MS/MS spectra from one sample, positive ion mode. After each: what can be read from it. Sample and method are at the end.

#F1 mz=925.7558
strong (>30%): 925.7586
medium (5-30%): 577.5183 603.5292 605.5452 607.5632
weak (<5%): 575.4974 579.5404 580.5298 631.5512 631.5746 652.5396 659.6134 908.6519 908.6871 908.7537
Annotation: Best ion formula, uncertain: C57H106KO6+. Elutes at 654 s.
Annotated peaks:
m/z 575.4974 C39H68K+
m/z 577.5183 C37H69O4+
m/z 603.5292 C41H72K+
m/z 605.5452 C41H74K+
m/z 607.5632 C39H75O4+
m/z 659.6134 C42H84KO2+
m/z 925.7586 precursor

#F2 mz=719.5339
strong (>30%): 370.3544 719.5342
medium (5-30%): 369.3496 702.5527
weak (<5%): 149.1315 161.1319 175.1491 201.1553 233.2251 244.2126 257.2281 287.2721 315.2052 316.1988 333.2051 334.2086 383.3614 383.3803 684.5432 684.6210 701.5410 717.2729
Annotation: Best ion formula, uncertain: C45H76KO4+. Another ion of the same compound would help confirm this. Elutes at 526 s.

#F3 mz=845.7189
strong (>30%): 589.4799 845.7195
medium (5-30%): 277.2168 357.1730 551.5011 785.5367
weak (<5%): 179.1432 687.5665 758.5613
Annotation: Best ion formula, uncertain: C53H97O7+. Elutes at 565 s.
Annotated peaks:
m/z 277.2168 C18H29O2+
m/z 551.5011 C35H67O4+
m/z 589.4799 C37H65O5+
m/z 845.7195 precursor

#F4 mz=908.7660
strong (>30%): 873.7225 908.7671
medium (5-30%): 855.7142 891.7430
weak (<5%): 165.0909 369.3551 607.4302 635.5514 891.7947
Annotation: Best ion formula, uncertain: C58H102NO6+. Elutes at 588 s.

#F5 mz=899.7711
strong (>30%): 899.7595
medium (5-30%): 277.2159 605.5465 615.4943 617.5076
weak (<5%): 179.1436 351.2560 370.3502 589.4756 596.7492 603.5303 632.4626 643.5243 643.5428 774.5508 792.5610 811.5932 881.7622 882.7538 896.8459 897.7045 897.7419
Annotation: Best ion formula, uncertain: C57H103O7+. Another ion of the same compound would help confirm this. Elutes at 586 s.

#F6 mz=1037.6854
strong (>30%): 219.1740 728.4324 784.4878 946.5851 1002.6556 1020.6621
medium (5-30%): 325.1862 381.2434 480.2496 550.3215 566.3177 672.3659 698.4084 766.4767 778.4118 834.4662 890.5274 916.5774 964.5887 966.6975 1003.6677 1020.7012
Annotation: Losses from the precursor: NH3 to 1020.6621, H2O + NH3 to 1002.6556. Elutes at 450 s.

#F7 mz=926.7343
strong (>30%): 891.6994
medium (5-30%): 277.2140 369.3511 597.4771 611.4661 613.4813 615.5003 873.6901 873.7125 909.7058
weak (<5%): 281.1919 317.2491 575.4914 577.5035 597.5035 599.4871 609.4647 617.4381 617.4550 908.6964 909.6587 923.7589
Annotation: The ion is C57H100NO8+. Elutes at 460 s.

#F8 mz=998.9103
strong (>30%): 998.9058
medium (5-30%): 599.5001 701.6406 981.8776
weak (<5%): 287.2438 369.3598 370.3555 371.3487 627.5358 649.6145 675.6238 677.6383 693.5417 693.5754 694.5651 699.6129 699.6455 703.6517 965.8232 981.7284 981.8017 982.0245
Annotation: The ion is C64H120NO6+. Class: Glycerolipids. A better scan would help confirm this. Elutes at 683 s.
Annotated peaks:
m/z 627.5358 C41H71O4+
m/z 649.6145 C42H81O4+
m/z 699.6129 C45H81NO4+•
m/z 701.6406 C46H85O4+
m/z 703.6517 C45H85NO4+•
m/z 998.9058 precursor

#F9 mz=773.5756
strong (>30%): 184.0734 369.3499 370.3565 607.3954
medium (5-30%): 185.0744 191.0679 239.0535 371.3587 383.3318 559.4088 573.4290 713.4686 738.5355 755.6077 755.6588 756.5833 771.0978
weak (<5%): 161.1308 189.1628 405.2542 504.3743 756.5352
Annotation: Tentatively the lipid PC 34:3 (C42H78NO8P, [M+NH4]+). Elutes at 460 s.
Annotated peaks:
m/z 184.0734 C5H15NO4P+
m/z 383.3318 C27H43O+
m/z 559.4088 C26H60N2O8P+
m/z 573.4290 C32H62O6P+
m/z 756.5833 C42H81N2O7P+•

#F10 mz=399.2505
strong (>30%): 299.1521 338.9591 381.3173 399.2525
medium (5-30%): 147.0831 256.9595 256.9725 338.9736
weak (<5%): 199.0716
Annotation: Best ion formula, uncertain: C18H40O7P+. This spectrum alone may not be enough to confirm it. Elutes at 605 s.

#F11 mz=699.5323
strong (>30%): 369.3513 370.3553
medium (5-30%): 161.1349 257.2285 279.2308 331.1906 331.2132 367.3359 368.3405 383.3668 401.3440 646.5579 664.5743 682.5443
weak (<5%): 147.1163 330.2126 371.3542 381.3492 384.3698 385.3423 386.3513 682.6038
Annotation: Likely formula C45H72O4 ([M+Na]+, ion C45H72NaO4+). Class: Steroids and steroid derivatives. Another ion of the same compound would help confirm this. Elutes at 491 s.
Annotated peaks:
m/z 147.1163 C11H15+
m/z 331.1906 C20H27O4+
m/z 385.3423 C25H46NaO+
m/z 401.3440 C27H45O2+

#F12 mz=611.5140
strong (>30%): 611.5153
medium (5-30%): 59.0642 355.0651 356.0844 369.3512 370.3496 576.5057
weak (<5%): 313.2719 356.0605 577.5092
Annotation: Best ion formula, uncertain: C39H67N2O3+. Another ion of the same compound would help confirm this. Elutes at 478 s.

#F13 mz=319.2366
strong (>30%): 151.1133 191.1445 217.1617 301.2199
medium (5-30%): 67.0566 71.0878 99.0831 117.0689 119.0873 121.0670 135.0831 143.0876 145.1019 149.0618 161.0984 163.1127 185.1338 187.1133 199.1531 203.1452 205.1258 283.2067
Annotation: Unassigned. Elutes at 564 s.

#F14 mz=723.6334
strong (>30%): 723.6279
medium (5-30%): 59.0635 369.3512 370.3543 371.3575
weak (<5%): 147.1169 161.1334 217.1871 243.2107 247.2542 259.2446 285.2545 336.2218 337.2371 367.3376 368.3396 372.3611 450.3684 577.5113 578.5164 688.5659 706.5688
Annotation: Small ions: 161.1334 C12H17+, 147.1169 C11H15+. Elutes at 555 s.

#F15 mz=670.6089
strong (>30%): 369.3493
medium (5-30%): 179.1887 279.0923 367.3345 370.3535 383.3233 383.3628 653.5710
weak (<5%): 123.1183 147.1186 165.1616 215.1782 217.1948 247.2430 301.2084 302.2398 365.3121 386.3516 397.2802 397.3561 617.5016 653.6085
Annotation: Ranked ion formulas (unconfirmed): C39H80N3O5+ (62% of fragment height). Elutes at 590 s.

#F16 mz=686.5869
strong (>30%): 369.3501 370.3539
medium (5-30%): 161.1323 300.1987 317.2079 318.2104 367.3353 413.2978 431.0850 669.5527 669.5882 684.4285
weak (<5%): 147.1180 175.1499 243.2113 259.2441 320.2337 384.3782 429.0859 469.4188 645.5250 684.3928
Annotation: The ion is C47H76NO2+. Another ion of the same compound would help confirm this. Elutes at 544 s.

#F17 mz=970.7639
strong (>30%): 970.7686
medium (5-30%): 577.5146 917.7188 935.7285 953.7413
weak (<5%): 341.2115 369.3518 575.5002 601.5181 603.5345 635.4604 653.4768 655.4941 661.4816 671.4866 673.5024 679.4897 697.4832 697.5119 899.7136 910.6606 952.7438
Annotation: Best ion formula, uncertain: C59H104NO9+. Elutes at 504 s.

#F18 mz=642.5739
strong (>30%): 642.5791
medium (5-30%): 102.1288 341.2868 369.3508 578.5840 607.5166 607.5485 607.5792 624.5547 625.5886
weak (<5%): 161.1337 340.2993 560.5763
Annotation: Likely inorganic or metal-containing ion. Elutes at 485 s.

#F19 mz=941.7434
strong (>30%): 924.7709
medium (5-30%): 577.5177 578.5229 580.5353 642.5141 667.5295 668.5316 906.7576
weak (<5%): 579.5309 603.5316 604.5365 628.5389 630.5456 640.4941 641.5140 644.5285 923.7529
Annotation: Best ion formula, uncertain: C61H98NO6+. What was isolated is the M+1 isotope of that ion. Elutes at 581 s.

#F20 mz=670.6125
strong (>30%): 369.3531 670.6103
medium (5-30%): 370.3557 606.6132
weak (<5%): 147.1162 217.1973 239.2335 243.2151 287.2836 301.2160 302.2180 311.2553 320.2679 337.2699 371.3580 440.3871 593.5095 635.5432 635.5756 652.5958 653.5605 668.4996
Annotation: The ion is C42H81NNaO3+. Another ion of the same compound would help confirm this. Elutes at 506 s.

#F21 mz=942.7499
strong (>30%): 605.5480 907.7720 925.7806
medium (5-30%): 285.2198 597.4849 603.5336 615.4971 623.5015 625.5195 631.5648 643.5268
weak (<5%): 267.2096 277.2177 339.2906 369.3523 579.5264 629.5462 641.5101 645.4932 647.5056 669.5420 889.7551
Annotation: Best ion formula, uncertain: C61H100NO6+. Elutes at 584 s.

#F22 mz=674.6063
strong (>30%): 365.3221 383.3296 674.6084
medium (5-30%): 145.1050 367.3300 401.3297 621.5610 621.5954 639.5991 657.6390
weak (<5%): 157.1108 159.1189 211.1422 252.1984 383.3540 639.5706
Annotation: Best ion formula, uncertain: C43H80NO4+. Class: Steroids and steroid derivatives. Elutes at 585 s.
Annotated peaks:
m/z 365.3221 C27H41+
m/z 383.3540 C24H47O3+
m/z 621.5610 C43H73O2+
m/z 674.6084 precursor

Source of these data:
Organism or sample type: Rattus norvegicus
Genotype: low capacity runner
Feeding state: Fed
Method: reversed phase LC-QTOF
Time: 52 weeks of diet
Treatment: ad libitum feeding
Material: plasma
Project: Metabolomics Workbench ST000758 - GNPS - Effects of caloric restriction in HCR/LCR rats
